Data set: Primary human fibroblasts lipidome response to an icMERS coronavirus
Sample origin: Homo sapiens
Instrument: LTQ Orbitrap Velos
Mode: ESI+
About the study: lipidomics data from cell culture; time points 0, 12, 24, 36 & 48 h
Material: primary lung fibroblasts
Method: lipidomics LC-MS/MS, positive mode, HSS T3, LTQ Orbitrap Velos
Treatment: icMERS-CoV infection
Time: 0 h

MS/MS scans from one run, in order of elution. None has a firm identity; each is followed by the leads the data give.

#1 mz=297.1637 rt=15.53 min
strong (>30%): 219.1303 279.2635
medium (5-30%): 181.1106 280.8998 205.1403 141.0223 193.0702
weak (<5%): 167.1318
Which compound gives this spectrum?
The ion is C23H21+. This scan alone may not settle the call. Much of the strong signal is not assigned to this ion.

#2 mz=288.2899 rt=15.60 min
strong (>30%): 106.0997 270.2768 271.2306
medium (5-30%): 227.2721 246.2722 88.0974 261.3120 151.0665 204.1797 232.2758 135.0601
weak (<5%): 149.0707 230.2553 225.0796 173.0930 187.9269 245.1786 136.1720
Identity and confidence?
Tentative composition C17H38NO2+. Much of the strong signal is not assigned to this ion.

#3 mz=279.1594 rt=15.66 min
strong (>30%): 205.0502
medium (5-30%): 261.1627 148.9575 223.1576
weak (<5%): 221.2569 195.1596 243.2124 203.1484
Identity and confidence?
The ion is C16H23O4+. This scan alone may not settle the call. Much of the strong signal is not assigned to this ion.

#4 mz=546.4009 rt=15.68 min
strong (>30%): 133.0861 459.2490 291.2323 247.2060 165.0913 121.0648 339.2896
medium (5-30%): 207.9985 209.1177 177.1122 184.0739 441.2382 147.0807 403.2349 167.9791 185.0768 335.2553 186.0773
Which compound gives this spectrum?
Likely formula C29H52O8 ([M+NH4]+, ion C29H56NO8+). Confidence 0.85.
Ranked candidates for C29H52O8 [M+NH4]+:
- CCCCCCCCCc1ccc(OCCOCCOCCOCCOCCOCCOCCO)cc1: 0.19
- CCCCCCC(C)(C)c1ccc(OCCOCCOCCOCCOCCOCCOCCO)cc1: 0.07
- none of these: 0.74
Annotated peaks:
- 121.0648 = C8H9O+
- 147.0807 = C10H11O+
- 165.0913 = C10H13O2+
- 184.0739 = C9H12O4+•
- 209.1177 = C12H17O3+
- 247.2060 = C17H27O+
- 291.2323 = C19H31O2+
- 339.2896 = C21H39O3+

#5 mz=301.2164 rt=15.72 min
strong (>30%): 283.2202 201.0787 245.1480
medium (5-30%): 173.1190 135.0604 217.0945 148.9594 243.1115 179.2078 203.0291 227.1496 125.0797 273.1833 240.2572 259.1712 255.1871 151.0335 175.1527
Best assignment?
The ion is C20H29O2+. This scan alone may not settle the call. Much of the strong signal is not assigned to this ion.

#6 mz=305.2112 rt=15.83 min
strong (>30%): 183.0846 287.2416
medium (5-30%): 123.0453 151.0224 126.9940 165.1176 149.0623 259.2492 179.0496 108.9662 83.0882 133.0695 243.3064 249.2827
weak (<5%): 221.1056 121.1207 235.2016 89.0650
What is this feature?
The ion is C19H29O3+. This scan alone may not settle the call. Much of the strong signal is not assigned to this ion.

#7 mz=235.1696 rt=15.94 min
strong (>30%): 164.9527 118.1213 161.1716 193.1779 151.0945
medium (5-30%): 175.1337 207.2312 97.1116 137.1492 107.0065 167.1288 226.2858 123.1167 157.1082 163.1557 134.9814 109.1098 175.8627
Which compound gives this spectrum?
The ion is C15H23O2+. This scan alone may not settle the call. Much of the strong signal is not assigned to this ion.

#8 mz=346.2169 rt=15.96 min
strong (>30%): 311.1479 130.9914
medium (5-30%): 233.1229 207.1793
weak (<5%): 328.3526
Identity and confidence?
Tentative composition C24H28NO+. This scan alone may not settle the call. Much of the strong signal is not assigned to this ion.

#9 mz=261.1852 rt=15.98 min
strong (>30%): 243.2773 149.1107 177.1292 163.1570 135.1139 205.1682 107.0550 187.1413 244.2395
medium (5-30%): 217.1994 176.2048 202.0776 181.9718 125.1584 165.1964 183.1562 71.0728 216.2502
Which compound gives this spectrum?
The ion is C17H25O2+. This scan alone may not settle the call. Much of the strong signal is not assigned to this ion.

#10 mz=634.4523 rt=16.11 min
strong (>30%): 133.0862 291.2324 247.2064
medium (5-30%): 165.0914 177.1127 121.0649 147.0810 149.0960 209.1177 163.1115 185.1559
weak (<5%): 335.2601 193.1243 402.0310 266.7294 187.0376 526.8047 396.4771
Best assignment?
Tentatively Nonoxynol-9, CCCCCCCCCc1ccc(OCCOCCOCCOCCOCCOCCOCCOCCOCCO)cc1 (C33H60O10, [M+NH4]+). Likely class: Phenol ethers. Confidence 0.65.
Ranked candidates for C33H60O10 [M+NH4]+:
- Nonoxynol-9, CCCCCCCCCc1ccc(OCCOCCOCCOCCOCCOCCOCCOCCOCCO)cc1: 0.65
- CCC(C)CC(C)(CC)c1ccc(OCCOCCOCCOCCOCCOCCOCCOCCOCCO)cc1: 0.06
- CCC(C)CCC(CC)c1ccc(OCCOCCOCCOCCOCCOCCOCCOCCOCCO)cc1: 0.05
- CCCCCCC(C)(C)c1ccc(OCCOCCOCCOCCOCCOCCOCCOCCOCCO)cc1: 0.04
- none of these: 0.20
Annotated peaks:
- 121.0649 = C8H9O+
- 133.0862 = C6H13O3+
- 147.0810 = C10H11O+
- 149.0960 = C10H13O+
- 163.1115 = C11H15O+
- 165.0914 = C10H13O2+
- 177.1127 = C8H17O4+
- 209.1177 = C12H17O3+
- 247.2064 = C17H27O+
- 291.2324 = C19H31O2+

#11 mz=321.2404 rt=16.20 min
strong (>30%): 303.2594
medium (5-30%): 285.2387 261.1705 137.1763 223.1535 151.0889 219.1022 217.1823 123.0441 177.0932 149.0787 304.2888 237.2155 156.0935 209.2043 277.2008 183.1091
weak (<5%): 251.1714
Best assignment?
Tentative composition C20H33O3+. This scan alone may not settle the call. Much of the strong signal is not assigned to this ion.

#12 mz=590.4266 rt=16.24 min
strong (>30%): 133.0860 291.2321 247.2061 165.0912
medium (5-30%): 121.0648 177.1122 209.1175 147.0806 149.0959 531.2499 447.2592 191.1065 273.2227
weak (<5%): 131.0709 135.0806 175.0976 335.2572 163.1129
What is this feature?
[M+NH4]+ of C31H56O9; a weak lead is CCCCCCCCCc1ccc(OCCOCCOCCOCCOCCOCCOCCOCCO)cc1 or something close to it. Confidence 0.52.
Ranked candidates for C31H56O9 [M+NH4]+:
- CCCCCCCCCc1ccc(OCCOCCOCCOCCOCCOCCOCCOCCO)cc1: 0.36
- CCCCCCC(C)(C)c1ccc(OCCOCCOCCOCCOCCOCCOCCOCCO)cc1: 0.08
- CCCCC(CCCC)c1ccc(OCCOCCOCCOCCOCCOCCOCCOCCO)cc1: 0.04
- CCC(C)CCC(CC)c1ccc(OCCOCCOCCOCCOCCOCCOCCOCCO)cc1: 0.04
- none of these: 0.48
Annotated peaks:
- 121.0648 = C8H9O+
- 131.0709 = C6H11O3+
- 135.0806 = C9H11O+
- 147.0806 = C10H11O+
- 149.0959 = C10H13O+
- 165.0912 = C10H13O2+
- 191.1065 = C12H15O2+
- 209.1175 = C12H17O3+
- 247.2061 = C17H27O+
- 273.2227 = C19H29O+
- 291.2321 = C19H31O2+
- 447.2592 = C22H39O9+

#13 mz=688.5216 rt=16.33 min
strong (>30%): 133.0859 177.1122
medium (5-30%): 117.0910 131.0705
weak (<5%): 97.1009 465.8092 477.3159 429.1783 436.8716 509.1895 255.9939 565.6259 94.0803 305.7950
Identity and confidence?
[M+NH4]+ of C34H70O12; a weak lead is CCCCCCCCCCCCOCCOCCOCCOCCOCCOCCOCCOCCOCCOCCOCCO or something close to it. Likely class: Organooxygen compounds. Confidence 0.66.
Ranked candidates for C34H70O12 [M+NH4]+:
- CCCCCCCCCCCCOCCOCCOCCOCCOCCOCCOCCOCCOCCOCCOCCO: 0.66
- none of these: 0.34
Annotated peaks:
- 97.1009 = C7H13+
- 117.0910 = C6H13O2+
- 131.0705 = C6H11O3+
- 133.0859 = C6H13O3+
- 177.1122 = C8H17O4+

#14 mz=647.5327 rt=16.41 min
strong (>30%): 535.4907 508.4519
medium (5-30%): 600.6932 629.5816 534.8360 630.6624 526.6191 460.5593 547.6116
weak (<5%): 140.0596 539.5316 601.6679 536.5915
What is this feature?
Reads as inorganic or metal-containing ion. This scan alone may not settle the call. Confidence 0.76.

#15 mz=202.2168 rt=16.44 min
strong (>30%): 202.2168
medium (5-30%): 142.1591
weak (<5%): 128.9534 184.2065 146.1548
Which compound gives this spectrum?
Likely formula C12H27NO ([M+H]+, ion C12H28NO+). Confidence 0.87.
Annotated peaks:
- 142.1591 = C9H20N+ (C3H8O lost)
- 184.2065 = C12H26N+ (H2O lost)
- 202.2168 = C12H28NO+ precursor

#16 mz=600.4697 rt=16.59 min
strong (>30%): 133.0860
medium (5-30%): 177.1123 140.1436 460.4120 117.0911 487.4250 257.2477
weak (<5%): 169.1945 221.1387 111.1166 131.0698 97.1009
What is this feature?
[M+NH4]+ of C30H62O10; a weak lead is Polidocanol, CCCCCCCCCCCCOCCOCCOCCOCCOCCOCCOCCOCCOCCO or something close to it. Likely class: Organooxygen compounds. Confidence 0.60.
Ranked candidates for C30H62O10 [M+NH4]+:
- Polidocanol, CCCCCCCCCCCCOCCOCCOCCOCCOCCOCCOCCOCCOCCO: 0.60
- none of these: 0.40
Annotated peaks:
- 117.0911 = C6H13O2+
- 133.0860 = C6H13O3+
- 169.1945 = C12H25+
- 177.1123 = C8H17O4+
- 257.2477 = C16H33O2+

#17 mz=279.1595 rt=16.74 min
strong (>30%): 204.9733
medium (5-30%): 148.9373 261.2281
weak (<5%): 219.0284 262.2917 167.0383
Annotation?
The ion is C16H23O4+. This scan alone may not settle the call. Much of the strong signal is not assigned to this ion.

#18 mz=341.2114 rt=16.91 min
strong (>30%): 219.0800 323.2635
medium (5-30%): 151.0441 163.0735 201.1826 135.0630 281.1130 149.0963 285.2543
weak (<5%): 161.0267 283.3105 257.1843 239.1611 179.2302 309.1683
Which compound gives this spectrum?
The ion is C22H29O3+. This scan alone may not settle the call. Much of the strong signal is not assigned to this ion.

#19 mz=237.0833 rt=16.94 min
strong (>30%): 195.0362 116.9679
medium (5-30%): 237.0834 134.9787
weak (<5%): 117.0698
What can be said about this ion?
Reads as calcium adduct ion (CaC8H21O3S+). Confidence 0.93.

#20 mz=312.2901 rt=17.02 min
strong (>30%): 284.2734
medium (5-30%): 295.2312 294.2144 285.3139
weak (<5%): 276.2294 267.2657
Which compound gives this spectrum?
Tentative composition C19H38NO2+.

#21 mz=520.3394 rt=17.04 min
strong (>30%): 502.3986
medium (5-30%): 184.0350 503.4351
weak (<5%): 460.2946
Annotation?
The ion is C26H51NO7P+. This scan alone may not settle the call. Much of the strong signal is not assigned to this ion.

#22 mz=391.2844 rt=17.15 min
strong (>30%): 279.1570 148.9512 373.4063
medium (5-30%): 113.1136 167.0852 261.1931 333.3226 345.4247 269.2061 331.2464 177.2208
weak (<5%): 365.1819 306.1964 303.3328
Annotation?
Tentative composition C24H39O4+. Much of the strong signal is not assigned to this ion.

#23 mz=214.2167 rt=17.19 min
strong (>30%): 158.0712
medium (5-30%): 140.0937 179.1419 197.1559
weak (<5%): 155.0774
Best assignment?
Tentative composition C13H28NO+. Much of the strong signal is not assigned to this ion.

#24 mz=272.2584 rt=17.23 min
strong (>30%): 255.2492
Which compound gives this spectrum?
Tentative composition C16H34NO2+. Much of the strong signal is not assigned to this ion.

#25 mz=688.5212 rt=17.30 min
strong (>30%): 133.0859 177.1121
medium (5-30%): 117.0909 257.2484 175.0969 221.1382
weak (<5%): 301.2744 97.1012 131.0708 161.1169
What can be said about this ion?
[M+NH4]+ of C34H70O12; a weak lead is CCCCCCCCCCCCOCCOCCOCCOCCOCCOCCOCCOCCOCCOCCOCCO or something close to it. Likely class: Organooxygen compounds. Confidence 0.68.
Ranked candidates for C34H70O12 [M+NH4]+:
- CCCCCCCCCCCCOCCOCCOCCOCCOCCOCCOCCOCCOCCOCCOCCO: 0.68
- none of these: 0.32
Annotated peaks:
- 97.1012 = C7H13+
- 117.0909 = C6H13O2+
- 133.0859 = C6H13O3+
- 175.0969 = C8H15O4+
- 177.1121 = C8H17O4+
- 221.1382 = C10H21O5+
- 257.2484 = C16H33O2+
- 301.2744 = C18H37O3+
